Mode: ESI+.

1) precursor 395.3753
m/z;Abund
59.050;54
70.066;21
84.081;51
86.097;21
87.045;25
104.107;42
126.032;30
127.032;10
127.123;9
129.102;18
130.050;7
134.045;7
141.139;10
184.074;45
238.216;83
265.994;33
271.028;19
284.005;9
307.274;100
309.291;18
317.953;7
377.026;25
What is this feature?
Small ions: 141.139 C8H17N2+, 130.050 C5H8NO3+, 129.102 C6H13N2O+, 127.123 C7H15N2+, 104.107 C5H14NO+, 87.045 C4H7O2+, 86.097 C5H12N+, 84.081 C5H10N+, 70.066 C4H8N+. Often a marker: 104.107 (choline), 84.081 (lysine or pipecolate immonium), 70.066 (proline immonium); isomers are possible. Eluted at 1.7 min.

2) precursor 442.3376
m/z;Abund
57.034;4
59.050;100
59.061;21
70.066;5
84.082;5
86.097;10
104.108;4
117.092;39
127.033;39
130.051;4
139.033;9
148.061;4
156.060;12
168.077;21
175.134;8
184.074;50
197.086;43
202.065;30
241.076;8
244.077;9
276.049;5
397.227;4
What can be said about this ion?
Small ions: 168.077 C7H10N3O2+, 117.092 C6H13O2+, 70.066 C4H8N+. Eluted at 1.7 min.

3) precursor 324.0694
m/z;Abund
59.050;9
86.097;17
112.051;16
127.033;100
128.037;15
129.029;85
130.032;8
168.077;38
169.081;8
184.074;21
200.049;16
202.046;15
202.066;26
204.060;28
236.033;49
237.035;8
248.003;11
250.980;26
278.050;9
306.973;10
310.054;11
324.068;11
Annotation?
Small ions: 168.077 C7H10N3O2+, 112.051 C4H6N3O+, 86.097 C5H12N+. Eluted at 1.7 min.

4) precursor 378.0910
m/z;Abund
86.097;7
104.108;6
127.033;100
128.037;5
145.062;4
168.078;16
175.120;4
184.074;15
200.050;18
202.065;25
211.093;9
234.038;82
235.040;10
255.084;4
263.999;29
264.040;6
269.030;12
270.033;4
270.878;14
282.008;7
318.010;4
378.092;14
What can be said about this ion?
Likely formula C12H19N5O5S2 ([M+H]+, ion C12H20N5O5S2+). Eluted at 1.7 min.
Possible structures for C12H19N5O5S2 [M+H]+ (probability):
0.16 Cn1cnc(SSCC(N)C(=O)NCC(=O)O)c1CC(N)C(=O)O (in silico)
0.84 other
Peak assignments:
378.092 precursor
269.030 C10H11N3O2S2+•
264.040 C6H10N5O5S+
263.999 C6H8N4O4S2+•
234.038 C7H12N3O2S2+
202.065 C7H12N3O2S+
200.050 C7H10N3O2S+
175.120 C6H15N4O2+
168.078 C7H10N3O2+
127.033 C5H7N2S+
104.108 C5H14NO+
86.097 C5H12N+

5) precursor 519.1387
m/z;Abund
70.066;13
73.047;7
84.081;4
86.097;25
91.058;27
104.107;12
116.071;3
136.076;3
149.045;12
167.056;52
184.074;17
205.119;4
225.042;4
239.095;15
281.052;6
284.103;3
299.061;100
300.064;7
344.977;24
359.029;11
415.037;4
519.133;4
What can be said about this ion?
Reads as siloxane background ion. Eluted at 1.6 min.

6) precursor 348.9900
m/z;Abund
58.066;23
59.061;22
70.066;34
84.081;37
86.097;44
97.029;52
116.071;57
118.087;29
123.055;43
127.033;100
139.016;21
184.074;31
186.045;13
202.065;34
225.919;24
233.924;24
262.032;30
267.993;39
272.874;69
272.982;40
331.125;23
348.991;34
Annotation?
Small ions: 123.055 C6H7N2O+, 118.087 C5H12NO2+, 116.071 C5H10NO2+, 97.029 C5H5O2+, 86.097 C5H12N+, 84.081 C5H10N+, 70.066 C4H8N+. Often a marker: 84.081 (lysine or pipecolate immonium), 70.066 (proline immonium); isomers are possible. Eluted at 1.7 min.

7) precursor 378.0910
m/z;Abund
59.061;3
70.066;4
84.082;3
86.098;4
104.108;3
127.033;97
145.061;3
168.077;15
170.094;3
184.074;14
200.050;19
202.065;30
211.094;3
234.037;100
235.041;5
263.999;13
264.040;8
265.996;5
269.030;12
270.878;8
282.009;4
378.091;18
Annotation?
Likely formula C12H19N5O5S2 ([M+H]+, ion C12H20N5O5S2+). Eluted at 1.7 min.
Possible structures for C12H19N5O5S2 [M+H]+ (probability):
0.16 Cn1cnc(SSCC(N)C(=O)NCC(=O)O)c1CC(N)C(=O)O (in silico)
0.84 other
Peak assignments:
378.091 precursor
269.030 C10H11N3O2S2+•
264.040 C6H10N5O5S+
263.999 C6H8N4O4S2+•
234.037 C7H12N3O2S2+
202.065 C7H12N3O2S+
200.050 C7H10N3O2S+
168.077 C7H10N3O2+
127.033 C5H7N2S+
70.066 C4H8N+

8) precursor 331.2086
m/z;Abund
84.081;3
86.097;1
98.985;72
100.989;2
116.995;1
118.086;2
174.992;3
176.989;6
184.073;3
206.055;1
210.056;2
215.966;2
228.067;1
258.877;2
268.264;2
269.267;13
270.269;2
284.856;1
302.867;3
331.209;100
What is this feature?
Likely formula C15H32O6 ([M+Na]+, ion C15H32NaO6+). Another ion of the same compound would help confirm this. Eluted at 1.6 min.

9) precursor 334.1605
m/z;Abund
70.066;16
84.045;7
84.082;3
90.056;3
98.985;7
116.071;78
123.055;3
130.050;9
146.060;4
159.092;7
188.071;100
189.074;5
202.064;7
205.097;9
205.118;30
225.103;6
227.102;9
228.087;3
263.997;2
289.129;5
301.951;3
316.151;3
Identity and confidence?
Ion formula probably C13H24N3O7+. Eluted at 1.8 min.
Peak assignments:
227.102 C10H15N2O4+
205.118 C8H17N2O4+
205.097 C11H13N2O2+
188.071 C11H10NO2+
159.092 C10H11N2+
146.060 C9H8NO+
130.050 C5H8NO3+
116.071 C5H10NO2+
84.045 C4H6NO+
70.066 C4H8N+

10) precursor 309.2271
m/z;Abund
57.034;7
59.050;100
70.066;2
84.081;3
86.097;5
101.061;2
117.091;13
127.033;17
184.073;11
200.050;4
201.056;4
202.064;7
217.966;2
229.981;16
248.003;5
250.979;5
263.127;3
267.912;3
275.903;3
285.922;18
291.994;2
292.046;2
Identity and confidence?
Likely formula C15H32O6 ([M+H]+, ion C15H33O6+). Eluted at 1.7 min.
Peak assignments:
117.091 C6H13O2+
59.050 C3H7O+
57.034 C3H5O+

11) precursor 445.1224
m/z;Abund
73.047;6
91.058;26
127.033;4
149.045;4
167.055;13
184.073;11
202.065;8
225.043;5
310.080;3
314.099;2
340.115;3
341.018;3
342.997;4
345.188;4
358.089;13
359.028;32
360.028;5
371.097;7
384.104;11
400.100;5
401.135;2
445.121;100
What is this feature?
Small ions: 149.045 C5H9O5+. Eluted at 1.8 min.

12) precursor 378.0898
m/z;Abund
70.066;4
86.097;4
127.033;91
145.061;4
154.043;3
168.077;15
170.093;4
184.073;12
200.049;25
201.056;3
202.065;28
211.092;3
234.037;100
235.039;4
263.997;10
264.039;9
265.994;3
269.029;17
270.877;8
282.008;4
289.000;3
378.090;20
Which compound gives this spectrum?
Likely formula C12H19N5O5S2 ([M+H]+, ion C12H20N5O5S2+). Eluted at 1.6 min.
Possible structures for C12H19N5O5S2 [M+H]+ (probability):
0.16 Cn1cnc(SSCC(N)C(=O)NCC(=O)O)c1CC(N)C(=O)O (in silico)
0.84 other
Peak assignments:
378.090 precursor
234.037 C7H12N3O2S2+
202.065 C7H12N3O2S+
200.049 C7H10N3O2S+
168.077 C7H10N3O2+
127.033 C5H7N2S+

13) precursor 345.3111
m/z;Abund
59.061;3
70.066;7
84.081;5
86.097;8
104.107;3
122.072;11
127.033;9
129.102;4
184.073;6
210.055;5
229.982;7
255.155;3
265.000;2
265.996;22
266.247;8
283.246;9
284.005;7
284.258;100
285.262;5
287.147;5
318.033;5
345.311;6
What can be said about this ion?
Ion formula probably C19H41N2O3+. This scan alone may not settle the call. Eluted at 1.7 min.

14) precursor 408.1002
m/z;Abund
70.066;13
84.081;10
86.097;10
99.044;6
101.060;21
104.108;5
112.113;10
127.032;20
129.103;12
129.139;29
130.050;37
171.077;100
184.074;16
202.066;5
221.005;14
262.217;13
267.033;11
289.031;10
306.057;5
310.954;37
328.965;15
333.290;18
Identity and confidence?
Small ions: 171.077 C7H11N2O3+, 130.050 C5H8NO3+, 129.139 C7H17N2+, 129.103 C6H13N2O+, 112.113 C7H14N+, 101.060 C5H9O2+, 99.044 C5H7O2+, 86.097 C5H12N+, 84.081 C5H10N+, 70.066 C4H8N+. Eluted at 1.7 min.

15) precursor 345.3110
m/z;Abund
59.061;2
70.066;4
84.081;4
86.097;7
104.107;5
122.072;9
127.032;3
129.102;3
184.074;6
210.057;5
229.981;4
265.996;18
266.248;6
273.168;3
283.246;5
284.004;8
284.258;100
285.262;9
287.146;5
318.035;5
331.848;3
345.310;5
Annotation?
Ion formula probably C19H41N2O3+. This scan alone may not settle the call. Eluted at 1.8 min.

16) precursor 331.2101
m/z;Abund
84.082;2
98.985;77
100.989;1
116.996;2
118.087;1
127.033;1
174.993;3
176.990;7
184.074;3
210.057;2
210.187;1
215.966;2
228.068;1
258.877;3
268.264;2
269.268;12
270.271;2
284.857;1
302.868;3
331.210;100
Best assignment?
Likely formula C15H32O6 ([M+Na]+, ion C15H32NaO6+). Another ion of the same compound would help confirm this. Eluted at 1.7 min.

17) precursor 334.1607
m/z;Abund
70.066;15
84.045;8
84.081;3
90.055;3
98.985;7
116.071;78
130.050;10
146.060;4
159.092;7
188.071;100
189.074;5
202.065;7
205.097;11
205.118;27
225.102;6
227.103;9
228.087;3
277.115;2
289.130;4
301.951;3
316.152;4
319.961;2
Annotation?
Ion formula probably C13H24N3O7+. Eluted at 1.7 min.
Peak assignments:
316.152 C13H22N3O6+ (loss of H2O)
227.103 C10H15N2O4+
205.118 C8H17N2O4+
205.097 C11H13N2O2+
188.071 C11H10NO2+
159.092 C10H11N2+
130.050 C5H8NO3+
116.071 C5H10NO2+
84.045 C4H6NO+
70.066 C4H8N+

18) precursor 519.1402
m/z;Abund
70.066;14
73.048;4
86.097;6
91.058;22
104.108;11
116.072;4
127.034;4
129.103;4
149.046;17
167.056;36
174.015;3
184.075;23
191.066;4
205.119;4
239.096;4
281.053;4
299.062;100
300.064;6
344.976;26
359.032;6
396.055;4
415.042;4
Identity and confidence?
Reads as siloxane background ion. Eluted at 1.7 min.

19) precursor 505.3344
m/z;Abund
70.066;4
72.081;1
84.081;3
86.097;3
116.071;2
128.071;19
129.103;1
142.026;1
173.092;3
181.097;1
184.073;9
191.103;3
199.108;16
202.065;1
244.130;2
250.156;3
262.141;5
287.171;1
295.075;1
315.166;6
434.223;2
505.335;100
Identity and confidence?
Small ions: 173.092 C7H13N2O3+, 129.103 C6H13N2O+, 128.071 C6H10NO2+, 116.071 C5H10NO2+, 86.097 C5H12N+, 84.081 C5H10N+, 72.081 C4H10N+, 70.066 C4H8N+. Often a marker: 84.081 (lysine or pipecolate immonium), 70.066 (proline immonium); isomers are possible. Eluted at 1.7 min.

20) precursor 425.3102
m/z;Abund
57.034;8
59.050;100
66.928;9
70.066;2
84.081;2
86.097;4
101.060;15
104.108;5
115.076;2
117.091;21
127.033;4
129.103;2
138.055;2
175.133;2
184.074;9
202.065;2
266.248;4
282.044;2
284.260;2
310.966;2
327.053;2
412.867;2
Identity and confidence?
[M+H]+ of C21H44O8; best candidate, uncertain: PPG (7), CC(O)COC(C)COC(C)COC(C)COC(C)COC(C)COC(C)CO. Likely class: Organooxygen compounds. Eluted at 1.7 min.
Possible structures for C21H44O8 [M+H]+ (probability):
0.70 PPG (7), CC(O)COC(C)COC(C)COC(C)COC(C)COC(C)COC(C)CO
0.30 other
Peak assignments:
117.091 C6H13O2+
101.060 C5H9O2+
59.050 C3H7O+
57.034 C3H5O+

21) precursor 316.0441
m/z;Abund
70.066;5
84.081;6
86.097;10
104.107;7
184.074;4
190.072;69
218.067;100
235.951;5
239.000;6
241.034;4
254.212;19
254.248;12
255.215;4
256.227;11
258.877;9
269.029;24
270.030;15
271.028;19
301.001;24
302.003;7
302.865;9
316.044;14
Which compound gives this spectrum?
Losses from the precursor: H3PO4 to 218.067. Small ions: 104.107 C5H14NO+, 86.097 C5H12N+, 84.081 C5H10N+. Eluted at 1.8 min.

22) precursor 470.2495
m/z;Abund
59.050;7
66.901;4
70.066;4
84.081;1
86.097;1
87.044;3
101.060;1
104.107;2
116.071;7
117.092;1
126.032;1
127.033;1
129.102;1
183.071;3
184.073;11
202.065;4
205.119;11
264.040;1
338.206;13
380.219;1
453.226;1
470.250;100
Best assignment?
Tentative formulas, best first: C22H36N3O8+ 0.46. Small ions: 129.102 C6H13N2O+, 116.071 C5H10NO2+, 104.107 C5H14NO+, 101.060 C5H9O2+, 87.044 C4H7O2+, 86.097 C5H12N+, 84.081 C5H10N+, 70.066 C4H8N+. Often a marker: 104.107 (choline), 70.066 (proline immonium); isomers are possible. Eluted at 1.7 min.

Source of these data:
Species: Bathymodiolus childressi
Acquired on: Q Exactive
Preparation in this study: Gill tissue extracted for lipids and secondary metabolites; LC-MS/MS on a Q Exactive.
This injection: material: gill tissue
Study: Bathymodiolus comp
Keywords: metabolomics
